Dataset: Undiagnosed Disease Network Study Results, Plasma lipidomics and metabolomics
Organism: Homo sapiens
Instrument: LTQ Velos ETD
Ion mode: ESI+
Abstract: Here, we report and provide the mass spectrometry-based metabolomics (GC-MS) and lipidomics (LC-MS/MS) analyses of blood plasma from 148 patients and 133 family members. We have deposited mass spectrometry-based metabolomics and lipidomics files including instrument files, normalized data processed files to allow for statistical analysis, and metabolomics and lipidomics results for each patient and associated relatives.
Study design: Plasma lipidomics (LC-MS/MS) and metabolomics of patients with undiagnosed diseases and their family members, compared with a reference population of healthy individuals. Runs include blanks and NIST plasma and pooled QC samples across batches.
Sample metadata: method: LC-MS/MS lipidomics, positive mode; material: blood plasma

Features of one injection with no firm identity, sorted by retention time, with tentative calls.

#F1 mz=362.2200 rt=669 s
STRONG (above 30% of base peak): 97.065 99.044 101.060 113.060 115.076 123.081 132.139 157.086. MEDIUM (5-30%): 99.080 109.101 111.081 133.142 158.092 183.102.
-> Small ions: 132.139 C7H18NO+, 123.081 C8H11O+, 115.076 C6H11O2+, 113.060 C6H9O2+, 111.081 C7H11O+, 109.101 C8H13+, 101.060 C5H9O2+.

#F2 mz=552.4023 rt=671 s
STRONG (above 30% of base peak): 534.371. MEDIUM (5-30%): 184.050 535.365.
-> Best ion formula, uncertain: C28H59NO7P+. A better scan would help confirm this. Confidence 0.88.

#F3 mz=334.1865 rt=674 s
STRONG (above 30% of base peak): 97.065 [C6H9O+] 99.044 [C5H7O2+] 101.060 [C5H9O2+] 113.060 [C6H9O2+] 115.075 [C6H11O2+] 169.086 [C9H13O3+ (loss of C6H15NO4)] 215.128 [C11H19O4+ (loss of C4H9NO3)] 241.272. MEDIUM (5-30%): 109.065 [C7H9O+] 111.081 [C7H11O+] 123.081 [C8H11O+] 131.071 [C6H11O3+] 316.190 316.224.
-> Best ion formula, uncertain: C15H28NO7+. The call may need more than this one scan. Confidence 0.79.
